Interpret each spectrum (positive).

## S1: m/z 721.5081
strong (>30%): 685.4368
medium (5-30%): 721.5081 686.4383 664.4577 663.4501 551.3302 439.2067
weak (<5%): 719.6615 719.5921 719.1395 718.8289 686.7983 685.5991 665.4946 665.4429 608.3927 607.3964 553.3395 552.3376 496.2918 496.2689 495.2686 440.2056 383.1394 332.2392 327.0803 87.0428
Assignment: Best ion formula, uncertain: C44H70N2O4P+. This ion alone may not settle the call. Much of the strong signal is not assigned to this ion. Retention 10.3 min.

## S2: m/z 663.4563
strong (>30%): 663.4557 [C42H64O4P+ precursor] 607.3932 [C38H56O4P+ (C4H8 lost)] 551.3317 495.2639 [C30H40O4P+ (C12H24 lost)] 439.2086 383.1401 [C22H24O4P+]
medium (5-30%): 661.4647 609.3949 608.3978 [C38H57O4P+•] 607.3008 553.3322 552.3337 497.2675 496.2746 [C30H41O4P+•] 440.2061 409.2698 389.2503 350.2274 344.8866 327.0810 325.1974 251.0481 215.1512 203.1362 200.1212 117.0875 115.0710 87.0431
Assignment: Likely Tris(2,4-di-tert-butylphenyl)phosphate, CC(C)(C)c1ccc(OP(=O)(Oc2ccc(C(C)(C)C)cc2C(C)(C)C)Oc2ccc(C(C)(C)C)cc2C(C)(C)C)c(C(C)(C)C)c1 (C42H63O4P, [M+H]+). Estimated probability 0.80. Retention 10.3 min.
Ranked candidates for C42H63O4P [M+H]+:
- Tris(2,4-di-tert-butylphenyl)phosphate, CC(C)(C)c1ccc(OP(=O)(Oc2ccc(C(C)(C)C)cc2C(C)(C)C)Oc2ccc(C(C)(C)C)cc2C(C)(C)C)c(C(C)(C)C)c1: 0.80
- something else: 0.20

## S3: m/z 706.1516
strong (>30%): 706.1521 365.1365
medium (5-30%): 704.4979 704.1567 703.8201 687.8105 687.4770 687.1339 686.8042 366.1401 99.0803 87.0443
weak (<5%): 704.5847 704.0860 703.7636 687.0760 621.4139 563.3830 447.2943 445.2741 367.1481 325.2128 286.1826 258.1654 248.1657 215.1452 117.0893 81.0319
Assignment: Fragments with one fitting formula: 99.0803 C6H11O+, 87.0443 C4H7O2+. Retention 10.4 min.

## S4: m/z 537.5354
strong (>30%): 537.5343 [C34H69N2O2+ precursor] 282.2795 [C18H36NO+]
medium (5-30%): 299.3032 283.2840 281.2948 [C18H37N2+]
weak (<5%): 337.1062 310.3082 301.3158 300.3103 284.2855 254.2500 109.0990 106.1059
Assignment: Tentatively N-[2-(hexadecanoylamino)ethyl]hexadecanamide, CCCCCCCCCCCCCCCC(=O)NCCNC(=O)CCCCCCCCCCCCCCC or a related isomer (C34H68N2O2, [M+H]+). A better scan would help confirm this. Estimated probability 0.70. Retention 10.4 min.
Ranked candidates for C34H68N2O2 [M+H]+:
- N-[2-(hexadecanoylamino)ethyl]hexadecanamide, CCCCCCCCCCCCCCCC(=O)NCCNC(=O)CCCCCCCCCCCCCCC: 0.70
- something else: 0.30

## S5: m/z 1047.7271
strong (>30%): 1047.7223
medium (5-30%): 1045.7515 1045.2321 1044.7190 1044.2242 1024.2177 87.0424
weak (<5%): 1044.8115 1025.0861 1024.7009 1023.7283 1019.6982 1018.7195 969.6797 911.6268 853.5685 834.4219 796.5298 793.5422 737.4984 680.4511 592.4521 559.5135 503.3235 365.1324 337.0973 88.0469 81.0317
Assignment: Losses from the precursor: C2H4 to 1019.6982, C6H6 to 969.6797. Retention 10.5 min.

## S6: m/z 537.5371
strong (>30%): 537.5359 [C34H69N2O2+ precursor] 282.2798 [C18H36NO+]
medium (5-30%): 299.3045 [C18H39N2O+] 283.2834 281.2967
weak (<5%): 519.5261 310.3148 300.3076 256.2604 254.2474
Assignment: Tentatively N-[2-(hexadecanoylamino)ethyl]hexadecanamide, CCCCCCCCCCCCCCCC(=O)NCCNC(=O)CCCCCCCCCCCCCCC or a related isomer (C34H68N2O2, [M+H]+). Likely class: Fatty Acyls. Estimated probability 0.68. Retention 10.5 min.
Ranked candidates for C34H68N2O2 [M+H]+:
- N-[2-(hexadecanoylamino)ethyl]hexadecanamide, CCCCCCCCCCCCCCCC(=O)NCCNC(=O)CCCCCCCCCCCCCCC: 0.68
- something else: 0.32

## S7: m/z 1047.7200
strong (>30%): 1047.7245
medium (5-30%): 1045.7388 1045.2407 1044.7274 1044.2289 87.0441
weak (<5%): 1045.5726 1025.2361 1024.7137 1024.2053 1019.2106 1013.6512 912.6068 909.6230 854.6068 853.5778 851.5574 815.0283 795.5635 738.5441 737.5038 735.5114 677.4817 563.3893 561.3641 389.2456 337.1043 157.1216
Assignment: Fragments with one fitting formula: 87.0441 C4H7O2+. Retention 10.5 min.

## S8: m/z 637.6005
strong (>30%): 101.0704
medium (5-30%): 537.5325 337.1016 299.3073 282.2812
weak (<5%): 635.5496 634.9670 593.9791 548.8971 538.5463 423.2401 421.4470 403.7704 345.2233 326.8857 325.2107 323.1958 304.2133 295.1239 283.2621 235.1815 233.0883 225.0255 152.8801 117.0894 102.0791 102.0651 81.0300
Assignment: Likely inorganic or metal-containing ion. A better scan would help confirm this. Estimated probability 0.78. Retention 10.5 min.

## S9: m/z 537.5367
strong (>30%): 537.5378 [C34H69N2O2+ precursor] 282.2802 [C18H36NO+]
medium (5-30%): 299.3069 [C18H39N2O+] 283.2830 281.2962 [C18H37N2+]
weak (<5%): 310.3149 300.3081 282.2132 254.2524
Assignment: Tentatively N-[2-(hexadecanoylamino)ethyl]hexadecanamide, CCCCCCCCCCCCCCCC(=O)NCCNC(=O)CCCCCCCCCCCCCCC or a related isomer (C34H68N2O2, [M+H]+). Estimated probability 0.68. Retention 10.5 min.
Ranked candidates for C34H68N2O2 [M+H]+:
- N-[2-(hexadecanoylamino)ethyl]hexadecanamide, CCCCCCCCCCCCCCCC(=O)NCCNC(=O)CCCCCCCCCCCCCCC: 0.68
- something else: 0.32

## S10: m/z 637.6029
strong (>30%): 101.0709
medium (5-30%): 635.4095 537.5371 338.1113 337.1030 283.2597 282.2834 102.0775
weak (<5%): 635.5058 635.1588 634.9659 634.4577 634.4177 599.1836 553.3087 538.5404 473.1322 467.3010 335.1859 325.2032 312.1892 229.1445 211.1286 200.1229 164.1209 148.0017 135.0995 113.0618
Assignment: Likely inorganic or metal-containing ion. A better scan would help confirm this. Estimated probability 0.57. Retention 10.5 min.

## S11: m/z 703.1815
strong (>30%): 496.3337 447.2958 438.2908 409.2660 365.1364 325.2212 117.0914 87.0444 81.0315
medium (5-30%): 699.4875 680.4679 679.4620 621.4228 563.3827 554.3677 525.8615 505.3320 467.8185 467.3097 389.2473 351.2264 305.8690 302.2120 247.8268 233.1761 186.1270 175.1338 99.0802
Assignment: Fragments with one fitting formula: 117.0914 C6H13O2+, 87.0444 C4H7O2+. Retention 10.5 min.

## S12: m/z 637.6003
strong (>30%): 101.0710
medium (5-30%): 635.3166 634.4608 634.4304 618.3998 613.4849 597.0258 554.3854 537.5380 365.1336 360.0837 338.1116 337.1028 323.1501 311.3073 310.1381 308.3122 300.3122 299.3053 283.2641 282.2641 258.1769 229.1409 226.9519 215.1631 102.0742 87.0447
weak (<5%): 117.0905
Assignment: Likely inorganic or metal-containing ion. A better scan would help confirm this. Estimated probability 0.77. Retention 10.5 min.

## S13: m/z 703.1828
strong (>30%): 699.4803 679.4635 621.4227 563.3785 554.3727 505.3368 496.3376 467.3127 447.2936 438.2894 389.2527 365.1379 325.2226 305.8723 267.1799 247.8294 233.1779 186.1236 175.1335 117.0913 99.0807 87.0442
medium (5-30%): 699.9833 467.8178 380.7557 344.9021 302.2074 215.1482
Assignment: Fragments with one fitting formula: 117.0913 C6H13O2+, 99.0807 C6H11O+, 87.0442 C4H7O2+. Retention 10.5 min.

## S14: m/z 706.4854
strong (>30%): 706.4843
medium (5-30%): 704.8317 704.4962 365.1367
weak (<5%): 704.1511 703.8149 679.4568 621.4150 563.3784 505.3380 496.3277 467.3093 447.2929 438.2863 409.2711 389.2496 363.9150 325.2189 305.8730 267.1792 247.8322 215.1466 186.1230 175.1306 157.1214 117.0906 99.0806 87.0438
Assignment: Fragments with one fitting formula: 99.0806 C6H11O+, 87.0438 C4H7O2+. Retention 10.5 min.

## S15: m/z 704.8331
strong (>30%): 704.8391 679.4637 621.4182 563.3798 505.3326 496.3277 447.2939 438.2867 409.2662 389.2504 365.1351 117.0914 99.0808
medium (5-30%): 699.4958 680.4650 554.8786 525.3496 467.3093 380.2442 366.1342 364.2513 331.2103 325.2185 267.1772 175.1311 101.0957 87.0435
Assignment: Fragments with one fitting formula: 117.0914 C6H13O2+, 99.0808 C6H11O+, 87.0435 C4H7O2+. Retention 10.5 min.

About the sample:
Organism: Homo sapiens
Instrument: maXis
Study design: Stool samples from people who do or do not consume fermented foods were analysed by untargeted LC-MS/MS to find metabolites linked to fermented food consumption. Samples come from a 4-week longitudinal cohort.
Material: feces
Project: Danone fermentation study
Keywords: fecal, fermentation, fermented foods
